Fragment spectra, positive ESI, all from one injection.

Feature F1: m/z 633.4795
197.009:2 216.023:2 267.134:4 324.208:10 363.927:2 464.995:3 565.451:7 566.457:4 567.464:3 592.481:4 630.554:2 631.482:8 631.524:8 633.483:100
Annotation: Unknown. Elutes at 14.4 min.

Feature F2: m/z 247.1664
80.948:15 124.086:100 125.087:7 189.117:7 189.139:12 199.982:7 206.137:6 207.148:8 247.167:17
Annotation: Best ion formula, uncertain: C12H19N6+. This scan alone may not settle the call. (p = 0.89). Elutes at 14.5 min.
Peak assignments: m/z 124.086 C6H10N3+; m/z 247.167 C12H19N6+ precursor

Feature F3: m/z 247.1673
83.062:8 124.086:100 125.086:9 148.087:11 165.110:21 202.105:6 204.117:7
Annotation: Best ion formula, uncertain: C12H19N6+. This scan alone may not settle the call. (p = 0.90). Elutes at 14.5 min.
Peak assignments: m/z 124.086 C6H10N3+; m/z 148.087 C8H10N3+ loss of C4H9N3

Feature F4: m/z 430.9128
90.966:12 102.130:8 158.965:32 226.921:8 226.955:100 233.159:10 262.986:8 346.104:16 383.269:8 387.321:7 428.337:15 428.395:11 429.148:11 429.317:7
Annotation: Likely inorganic or metal-containing ion. This scan alone may not settle the call. (p = 0.78). Elutes at 14.5 min.

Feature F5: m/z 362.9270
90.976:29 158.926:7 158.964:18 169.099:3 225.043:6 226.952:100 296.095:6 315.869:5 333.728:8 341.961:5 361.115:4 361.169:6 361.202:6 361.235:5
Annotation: Likely inorganic or metal-containing ion. (p = 0.80). Elutes at 14.5 min.

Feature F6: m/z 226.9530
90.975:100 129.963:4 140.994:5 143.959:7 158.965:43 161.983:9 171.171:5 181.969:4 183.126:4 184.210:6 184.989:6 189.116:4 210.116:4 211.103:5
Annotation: Likely salt cluster ion: C3HO4F3Na3+. (p = 0.97). Elutes at 14.5 min.

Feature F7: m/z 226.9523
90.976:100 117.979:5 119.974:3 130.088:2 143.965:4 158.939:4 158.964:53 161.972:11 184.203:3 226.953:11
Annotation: Likely salt cluster ion: C3HO4F3Na3+. (p = 0.97). Elutes at 14.5 min.

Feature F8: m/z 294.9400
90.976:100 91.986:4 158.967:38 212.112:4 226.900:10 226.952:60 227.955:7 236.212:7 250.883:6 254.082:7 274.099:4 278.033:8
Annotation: Likely salt cluster ion: C4O4F6Na3+. (p = 0.97). Elutes at 14.5 min.

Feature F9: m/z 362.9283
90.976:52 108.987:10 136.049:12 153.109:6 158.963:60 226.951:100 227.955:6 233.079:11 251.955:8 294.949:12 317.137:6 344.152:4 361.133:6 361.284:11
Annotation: Likely inorganic or metal-containing ion. (p = 0.80). Elutes at 14.5 min.

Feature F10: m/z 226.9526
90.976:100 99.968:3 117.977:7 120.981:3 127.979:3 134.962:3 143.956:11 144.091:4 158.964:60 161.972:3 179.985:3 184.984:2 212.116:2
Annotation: Likely inorganic or metal-containing ion. (p = 0.80). Elutes at 14.6 min.

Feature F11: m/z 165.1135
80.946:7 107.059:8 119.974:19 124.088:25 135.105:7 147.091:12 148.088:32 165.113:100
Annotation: Composition C8H13N4+; not identified further. This scan alone may not settle the call. (p = 0.98). Elutes at 14.6 min.
Peak assignments: m/z 107.059 C6H7N2+ loss of C2H6N2; m/z 124.088 C6H10N3+ loss of C2H3N; m/z 148.088 C8H10N3+ loss of NH3; m/z 165.113 C8H13N4+ precursor

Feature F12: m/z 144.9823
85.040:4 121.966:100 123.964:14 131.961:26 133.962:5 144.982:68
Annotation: Likely inorganic or metal-containing ion. (p = 0.80). Elutes at 14.6 min.

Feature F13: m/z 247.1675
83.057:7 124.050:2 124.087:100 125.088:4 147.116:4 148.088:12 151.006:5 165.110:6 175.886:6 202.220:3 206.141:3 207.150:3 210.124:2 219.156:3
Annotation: Best ion formula, uncertain: C12H19N6+. (p = 0.74). Elutes at 14.6 min.
Peak assignments: m/z 124.087 C6H10N3+; m/z 148.088 C8H10N3+ loss of C4H9N3

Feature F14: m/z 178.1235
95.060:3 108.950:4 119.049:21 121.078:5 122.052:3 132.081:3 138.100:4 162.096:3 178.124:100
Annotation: Ion C11H16NO+, likely [M+H]+ of C11H15NO; structure open. (p = 0.74). Elutes at 14.6 min.
Peak assignments: m/z 119.049 C8H7O+ loss of C3H9N; m/z 132.081 C9H10N+ loss of C2H6O; m/z 178.124 C11H16NO+ precursor

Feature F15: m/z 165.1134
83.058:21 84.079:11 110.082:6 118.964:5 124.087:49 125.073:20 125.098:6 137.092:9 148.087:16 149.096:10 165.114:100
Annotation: Best ion formula, uncertain: C8H13N4+. (p = 0.85). Elutes at 14.6 min.
Peak assignments: m/z 84.079 C5H10N+ loss of C3H3N3; m/z 124.087 C6H10N3+ loss of C2H3N; m/z 148.087 C8H10N3+ loss of NH3; m/z 165.114 C8H13N4+ precursor

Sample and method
Source: Mus musculus
MS platform: maXis
Preparation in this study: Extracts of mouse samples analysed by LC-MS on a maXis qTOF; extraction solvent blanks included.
Model: MUP-uPA
Genotype: Cd8a knockout
Project: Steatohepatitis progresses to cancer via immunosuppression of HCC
Keywords: HCC, NAFLD, NASH
